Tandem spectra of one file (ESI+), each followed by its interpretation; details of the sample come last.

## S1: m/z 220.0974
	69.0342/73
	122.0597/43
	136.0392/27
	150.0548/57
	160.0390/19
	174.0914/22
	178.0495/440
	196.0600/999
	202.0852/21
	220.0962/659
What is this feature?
Ion formula probably C12H14NO3+. It comes off at 2058 s.

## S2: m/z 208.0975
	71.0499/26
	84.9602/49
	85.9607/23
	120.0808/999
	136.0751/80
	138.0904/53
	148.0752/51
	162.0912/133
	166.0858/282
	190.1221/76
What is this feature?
Likely N-acetylphenylalanine, CC(=O)NC(Cc1ccccc1)C(=O)O or a close isomer (C11H13NO3, [M+H]+). Likely class: Carboxylic acids and derivatives. It comes off at 2059 s.
Fragment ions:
  m/z 166.0858 C9H12NO2+ (C2H2O lost)
  m/z 162.0912 C10H12NO+ (CH2O2 lost)
  m/z 148.0752 C9H10NO+ (C2H4O2 lost)
  m/z 138.0904 C8H12NO+ (C3H2O2 lost)
  m/z 136.0751 C8H10NO+ (C3H4O2 lost)
  m/z 120.0808 C8H10N+ (C3H4O3 lost)
Ranked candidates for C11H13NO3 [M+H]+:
  0.46 N-acetylphenylalanine, CC(=O)NC(Cc1ccccc1)C(=O)O
  0.54 not listed

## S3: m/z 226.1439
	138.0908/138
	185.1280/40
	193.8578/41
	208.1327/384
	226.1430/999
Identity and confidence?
C12H20NO3+; most likely C12H19NO3 as [M+H]+. No structure assigned. It comes off at 2059 s.
Fragment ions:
  m/z 226.1430 precursor
  m/z 208.1327 C12H18NO2+ (H2O lost)
  m/z 138.0908 C8H12NO+ (C4H8O2 lost)

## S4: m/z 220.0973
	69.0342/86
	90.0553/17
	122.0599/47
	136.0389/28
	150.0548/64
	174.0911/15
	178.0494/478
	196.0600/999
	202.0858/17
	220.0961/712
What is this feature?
Ion formula probably C12H14NO3+. It comes off at 2060 s.

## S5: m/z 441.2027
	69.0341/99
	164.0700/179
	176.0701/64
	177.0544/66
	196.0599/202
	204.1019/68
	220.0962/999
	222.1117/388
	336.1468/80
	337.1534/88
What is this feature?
Ion formula probably C24H29N2O6+. It comes off at 2060 s.
Fragment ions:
  m/z 337.1534 C20H21N2O3+ (C4H8O3 lost)
  m/z 222.1117 C12H16NO3+
  m/z 220.0962 C12H14NO3+
  m/z 204.1019 C12H14NO2+
  m/z 196.0599 C9H10NO4+
  m/z 177.0544 C10H9O3+
  m/z 176.0701 C10H10NO2+
  m/z 164.0700 C9H10NO2+
  m/z 69.0341 C4H5O+

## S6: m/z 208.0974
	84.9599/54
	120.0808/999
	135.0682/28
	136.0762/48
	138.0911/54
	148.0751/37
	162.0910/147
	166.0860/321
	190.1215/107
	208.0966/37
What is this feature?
Likely N-acetylphenylalanine, CC(=O)NC(Cc1ccccc1)C(=O)O or a close isomer (C11H13NO3, [M+H]+). Likely class: Carboxylic acids and derivatives. It comes off at 2060 s.
Fragment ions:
  m/z 208.0966 precursor
  m/z 166.0860 C9H12NO2+ (C2H2O lost)
  m/z 162.0910 C10H12NO+ (CH2O2 lost)
  m/z 138.0911 C8H12NO+ (C3H2O2 lost)
  m/z 136.0762 C8H10NO+ (C3H4O2 lost)
  m/z 120.0808 C8H10N+ (C3H4O3 lost)
Ranked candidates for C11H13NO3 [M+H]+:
  0.46 N-acetylphenylalanine, CC(=O)NC(Cc1ccccc1)C(=O)O
  0.54 not listed

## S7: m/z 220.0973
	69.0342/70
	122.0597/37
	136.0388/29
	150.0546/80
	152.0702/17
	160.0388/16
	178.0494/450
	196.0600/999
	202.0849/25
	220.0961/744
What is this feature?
Ion formula probably C12H14NO3+. It comes off at 2061 s.

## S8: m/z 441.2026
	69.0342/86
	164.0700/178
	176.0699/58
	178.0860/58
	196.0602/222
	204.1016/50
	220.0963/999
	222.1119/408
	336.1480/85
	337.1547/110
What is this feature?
Ion formula probably C24H29N2O6+. It comes off at 2061 s.
Fragment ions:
  m/z 337.1547 C20H21N2O3+ (C4H8O3 lost)
  m/z 222.1119 C12H16NO3+
  m/z 220.0963 C12H14NO3+
  m/z 204.1016 C12H14NO2+
  m/z 196.0602 C9H10NO4+
  m/z 178.0860 C10H12NO2+
  m/z 176.0699 C10H10NO2+
  m/z 164.0700 C9H10NO2+
  m/z 69.0342 C4H5O+

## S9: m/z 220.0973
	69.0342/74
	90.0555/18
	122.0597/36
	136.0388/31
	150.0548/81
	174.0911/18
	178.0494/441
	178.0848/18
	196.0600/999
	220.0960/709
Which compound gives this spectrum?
Ion formula probably C12H14NO3+. It comes off at 2062 s.

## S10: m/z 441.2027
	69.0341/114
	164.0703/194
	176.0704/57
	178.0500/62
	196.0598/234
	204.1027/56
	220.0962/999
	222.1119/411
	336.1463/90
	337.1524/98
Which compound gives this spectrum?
Ion formula probably C24H29N2O6+. It comes off at 2063 s.
Fragment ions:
  m/z 337.1524 C20H21N2O3+ (C4H8O3 lost)
  m/z 222.1119 C12H16NO3+
  m/z 220.0962 C12H14NO3+
  m/z 204.1027 C12H14NO2+
  m/z 196.0598 C9H10NO4+
  m/z 178.0500 C9H8NO3+
  m/z 176.0704 C10H10NO2+
  m/z 164.0703 C9H10NO2+
  m/z 69.0341 C4H5O+

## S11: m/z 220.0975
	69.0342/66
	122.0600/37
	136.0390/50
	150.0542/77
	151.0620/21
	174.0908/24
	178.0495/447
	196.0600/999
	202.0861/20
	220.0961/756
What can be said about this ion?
Ion formula probably C12H14NO3+. It comes off at 2064 s.

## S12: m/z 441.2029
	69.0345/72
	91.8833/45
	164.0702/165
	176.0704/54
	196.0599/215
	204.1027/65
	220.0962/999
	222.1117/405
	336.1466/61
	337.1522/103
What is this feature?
Ion formula probably C24H29N2O6+. A better scan would help confirm this. It comes off at 2064 s.
Fragment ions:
  m/z 337.1522 C20H21N2O3+ (C4H8O3 lost)
  m/z 222.1117 C12H16NO3+
  m/z 220.0962 C12H14NO3+
  m/z 204.1027 C12H14NO2+
  m/z 196.0599 C9H10NO4+
  m/z 176.0704 C10H10NO2+
  m/z 164.0702 C9H10NO2+
  m/z 69.0345 C4H5O+

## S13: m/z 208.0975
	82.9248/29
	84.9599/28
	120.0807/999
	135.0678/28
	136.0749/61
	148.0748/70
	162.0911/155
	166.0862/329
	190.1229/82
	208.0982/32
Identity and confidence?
Likely N-acetylphenylalanine, CC(=O)NC(Cc1ccccc1)C(=O)O or a close isomer (C11H13NO3, [M+H]+). Likely class: Carboxylic acids and derivatives. It comes off at 2064 s.
Fragment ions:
  m/z 208.0982 precursor
  m/z 166.0862 C9H12NO2+ (C2H2O lost)
  m/z 162.0911 C10H12NO+ (CH2O2 lost)
  m/z 148.0748 C9H10NO+ (C2H4O2 lost)
  m/z 136.0749 C8H10NO+ (C3H4O2 lost)
  m/z 120.0807 C8H10N+ (C3H4O3 lost)
Ranked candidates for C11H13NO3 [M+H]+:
  0.46 N-acetylphenylalanine, CC(=O)NC(Cc1ccccc1)C(=O)O
  0.54 not listed

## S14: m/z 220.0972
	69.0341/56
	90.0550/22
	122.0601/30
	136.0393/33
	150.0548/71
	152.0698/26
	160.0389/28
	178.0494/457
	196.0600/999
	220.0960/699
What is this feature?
Ion formula probably C12H14NO3+. It comes off at 2065 s.

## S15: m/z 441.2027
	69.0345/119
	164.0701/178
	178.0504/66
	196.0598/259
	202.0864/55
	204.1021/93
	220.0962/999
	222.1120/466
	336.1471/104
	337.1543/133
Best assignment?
Ion formula probably C24H29N2O6+. It comes off at 2065 s.
Fragment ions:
  m/z 337.1543 C20H21N2O3+ (C4H8O3 lost)
  m/z 222.1120 C12H16NO3+
  m/z 220.0962 C12H14NO3+
  m/z 204.1021 C12H14NO2+
  m/z 202.0864 C12H12NO2+
  m/z 196.0598 C9H10NO4+
  m/z 178.0504 C9H8NO3+
  m/z 164.0701 C9H10NO2+
  m/z 69.0345 C4H5O+

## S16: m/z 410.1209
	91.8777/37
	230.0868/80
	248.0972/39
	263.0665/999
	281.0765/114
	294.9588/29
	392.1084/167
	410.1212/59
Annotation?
Ranked ion formulas (unconfirmed): C15H25NO10P+ (score 0.33, explains 86%); C18H24N3O4S2+ (score 0.21, explains 86%). Mass differences fit H2O to 392.1084, C5H7NO3 to 281.0765. It comes off at 2066 s.

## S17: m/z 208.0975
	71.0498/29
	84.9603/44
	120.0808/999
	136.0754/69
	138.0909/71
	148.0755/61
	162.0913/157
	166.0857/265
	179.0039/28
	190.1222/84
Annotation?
Likely N-acetylphenylalanine, CC(=O)NC(Cc1ccccc1)C(=O)O or a close isomer (C11H13NO3, [M+H]+). Likely class: Carboxylic acids and derivatives. It comes off at 2066 s.
Fragment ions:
  m/z 166.0857 C9H12NO2+ (C2H2O lost)
  m/z 162.0913 C10H12NO+ (CH2O2 lost)
  m/z 148.0755 C9H10NO+ (C2H4O2 lost)
  m/z 138.0909 C8H12NO+ (C3H2O2 lost)
  m/z 136.0754 C8H10NO+ (C3H4O2 lost)
  m/z 120.0808 C8H10N+ (C3H4O3 lost)
Ranked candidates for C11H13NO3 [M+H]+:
  0.46 N-acetylphenylalanine, CC(=O)NC(Cc1ccccc1)C(=O)O
  0.54 not listed

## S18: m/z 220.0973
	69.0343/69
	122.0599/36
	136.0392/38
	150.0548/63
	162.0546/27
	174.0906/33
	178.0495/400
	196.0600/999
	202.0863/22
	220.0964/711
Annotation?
Ion formula probably C12H14NO3+. It comes off at 2067 s.

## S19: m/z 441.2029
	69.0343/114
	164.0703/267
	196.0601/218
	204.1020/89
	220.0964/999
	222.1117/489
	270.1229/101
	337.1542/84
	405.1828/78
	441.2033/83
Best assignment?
Ion formula probably C24H29N2O6+. A better scan would help confirm this. It comes off at 2067 s.
Fragment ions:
  m/z 441.2033 precursor
  m/z 405.1828 C24H25N2O4+ (2 H2O lost)
  m/z 337.1542 C20H21N2O3+ (C4H8O3 lost)
  m/z 222.1117 C12H16NO3+
  m/z 220.0964 C12H14NO3+
  m/z 204.1020 C12H14NO2+
  m/z 196.0601 C9H10NO4+
  m/z 164.0703 C9H10NO2+
  m/z 69.0343 C4H5O+

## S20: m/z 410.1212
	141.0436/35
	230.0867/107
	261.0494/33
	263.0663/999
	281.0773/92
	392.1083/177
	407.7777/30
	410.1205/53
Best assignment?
Mass differences fit H2O to 392.1083. It comes off at 2067 s.

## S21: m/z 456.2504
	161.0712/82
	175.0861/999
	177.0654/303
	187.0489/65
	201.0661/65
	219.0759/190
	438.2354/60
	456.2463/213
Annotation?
Ion formula probably C25H34N3O5+. It comes off at 2067 s.
Fragment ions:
  m/z 456.2463 precursor
  m/z 438.2354 C25H32N3O4+ (H2O lost)
  m/z 219.0759 C11H11N2O3+
  m/z 201.0661 C11H9N2O2+
  m/z 187.0489 C10H7N2O2+
  m/z 177.0654 C9H9N2O2+
  m/z 175.0861 C10H11N2O+
  m/z 161.0712 C9H9N2O+

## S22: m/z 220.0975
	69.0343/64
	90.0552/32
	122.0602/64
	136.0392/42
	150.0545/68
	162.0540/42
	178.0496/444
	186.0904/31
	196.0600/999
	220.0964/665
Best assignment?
Ion formula probably C12H14NO3+. It comes off at 2068 s.

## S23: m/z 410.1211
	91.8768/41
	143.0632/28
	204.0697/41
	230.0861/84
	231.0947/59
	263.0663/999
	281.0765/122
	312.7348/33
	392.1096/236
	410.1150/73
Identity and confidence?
Ranked ion formulas (unconfirmed): C15H25NO10P+ (score 0.46, explains 83%); C18H24N3O4S2+ (score 0.19, explains 83%). Mass differences fit H2O to 392.1096, C5H7NO3 to 281.0765. It comes off at 2068 s.

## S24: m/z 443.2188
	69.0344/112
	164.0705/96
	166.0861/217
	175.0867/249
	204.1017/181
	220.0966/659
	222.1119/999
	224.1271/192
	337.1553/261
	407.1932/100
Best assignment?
Ion formula probably C24H31N2O6+. It comes off at 2069 s.
Fragment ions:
  m/z 407.1932 C24H27N2O4+ (2 H2O lost)
  m/z 337.1553 C20H21N2O3+ (C4H10O3 lost)
  m/z 224.1271 C12H18NO3+
  m/z 222.1119 C12H16NO3+
  m/z 220.0966 C12H14NO3+
  m/z 204.1017 C12H14NO2+
  m/z 175.0867 C10H11N2O+
  m/z 166.0861 C9H12NO2+
  m/z 164.0705 C9H10NO2+
  m/z 69.0344 C4H5O+

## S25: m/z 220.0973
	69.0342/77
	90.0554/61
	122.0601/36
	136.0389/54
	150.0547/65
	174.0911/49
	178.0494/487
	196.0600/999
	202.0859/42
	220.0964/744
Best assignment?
Ion formula probably C12H14NO3+. It comes off at 2069 s.

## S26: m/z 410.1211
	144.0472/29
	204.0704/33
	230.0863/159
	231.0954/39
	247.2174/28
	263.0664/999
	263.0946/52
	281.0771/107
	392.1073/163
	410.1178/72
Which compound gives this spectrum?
Ranked ion formulas (unconfirmed): C18H24N3O4S2+ (score 0.24, explains 90%). Mass differences fit H2O to 392.1073, C5H7NO3 to 281.0771. It comes off at 2070 s.

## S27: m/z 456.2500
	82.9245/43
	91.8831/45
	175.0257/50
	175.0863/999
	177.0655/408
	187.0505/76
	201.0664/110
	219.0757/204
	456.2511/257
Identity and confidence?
Ion formula probably C25H34N3O5+. It comes off at 2070 s.
Fragment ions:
  m/z 456.2511 precursor
  m/z 219.0757 C11H11N2O3+
  m/z 201.0664 C11H9N2O2+
  m/z 187.0505 C10H7N2O2+
  m/z 177.0655 C9H9N2O2+
  m/z 175.0863 C10H11N2O+

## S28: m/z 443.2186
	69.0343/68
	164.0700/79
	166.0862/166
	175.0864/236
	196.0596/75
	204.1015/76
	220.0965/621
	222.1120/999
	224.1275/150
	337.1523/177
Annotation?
Ion formula probably C24H31N2O6+. It comes off at 2070 s.
Fragment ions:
  m/z 337.1523 C20H21N2O3+ (C4H10O3 lost)
  m/z 224.1275 C12H18NO3+
  m/z 222.1120 C12H16NO3+
  m/z 220.0965 C12H14NO3+
  m/z 204.1015 C12H14NO2+
  m/z 196.0596 C9H10NO4+
  m/z 175.0864 C10H11N2O+
  m/z 166.0862 C9H12NO2+
  m/z 164.0700 C9H10NO2+
  m/z 69.0343 C4H5O+

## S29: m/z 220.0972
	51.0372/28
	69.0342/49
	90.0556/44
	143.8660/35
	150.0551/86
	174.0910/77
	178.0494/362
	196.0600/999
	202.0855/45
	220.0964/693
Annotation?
Ion formula probably C12H14NO3+. It comes off at 2071 s.

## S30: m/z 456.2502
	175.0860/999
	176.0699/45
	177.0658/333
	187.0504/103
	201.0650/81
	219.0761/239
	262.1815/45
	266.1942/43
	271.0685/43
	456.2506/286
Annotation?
Ion formula probably C25H34N3O5+. It comes off at 2071 s.
Fragment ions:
  m/z 456.2506 precursor
  m/z 271.0685 C14H11N2O4+ (C11H23NO lost)
  m/z 262.1815 C16H24NO2+ (C9H10N2O3 lost)
  m/z 219.0761 C11H11N2O3+
  m/z 201.0650 C11H9N2O2+
  m/z 187.0504 C10H7N2O2+
  m/z 177.0658 C9H9N2O2+
  m/z 176.0699 C10H10NO2+
  m/z 175.0860 C10H11N2O+

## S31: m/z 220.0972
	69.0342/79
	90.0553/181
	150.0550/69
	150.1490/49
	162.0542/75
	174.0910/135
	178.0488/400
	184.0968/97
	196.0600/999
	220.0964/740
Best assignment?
Ion formula probably C12H14NO3+. It comes off at 2072 s.

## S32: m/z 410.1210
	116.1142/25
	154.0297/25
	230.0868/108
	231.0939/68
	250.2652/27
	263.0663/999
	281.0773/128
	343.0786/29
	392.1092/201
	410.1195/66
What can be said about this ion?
Ranked ion formulas (unconfirmed): C18H24N3O4S2+ (score 0.20, explains 86%). Mass differences fit H2O to 392.1092, C5H7NO3 to 281.0773. It comes off at 2072 s.

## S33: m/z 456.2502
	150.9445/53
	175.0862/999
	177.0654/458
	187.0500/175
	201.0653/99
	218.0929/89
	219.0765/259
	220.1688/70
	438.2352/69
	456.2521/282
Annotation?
Ion formula probably C25H34N3O5+. It comes off at 2072 s.
Fragment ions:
  m/z 456.2521 precursor
  m/z 438.2352 C25H32N3O4+ (H2O lost)
  m/z 220.1688 C14H22NO+
  m/z 219.0765 C11H11N2O3+
  m/z 218.0929 C11H12N3O2+
  m/z 201.0653 C11H9N2O2+
  m/z 187.0500 C10H7N2O2+
  m/z 177.0654 C9H9N2O2+
  m/z 175.0862 C10H11N2O+

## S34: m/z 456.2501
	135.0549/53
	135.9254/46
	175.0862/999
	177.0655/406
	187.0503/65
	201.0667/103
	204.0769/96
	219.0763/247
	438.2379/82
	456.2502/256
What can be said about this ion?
Ion formula probably C25H34N3O5+. It comes off at 2074 s.
Fragment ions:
  m/z 456.2502 precursor
  m/z 438.2379 C25H32N3O4+ (H2O lost)
  m/z 219.0763 C11H11N2O3+
  m/z 204.0769 C10H10N3O2+
  m/z 201.0667 C11H9N2O2+
  m/z 187.0503 C10H7N2O2+
  m/z 177.0655 C9H9N2O2+
  m/z 175.0862 C10H11N2O+
  m/z 135.0549 C7H7N2O+

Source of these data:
Source: Streptomyces coelicolor
Mass spectrometer: Diones UltiMate 3000
Preparation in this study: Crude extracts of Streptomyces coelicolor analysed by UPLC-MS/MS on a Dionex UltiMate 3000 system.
Project: Streptomyces data August 2019
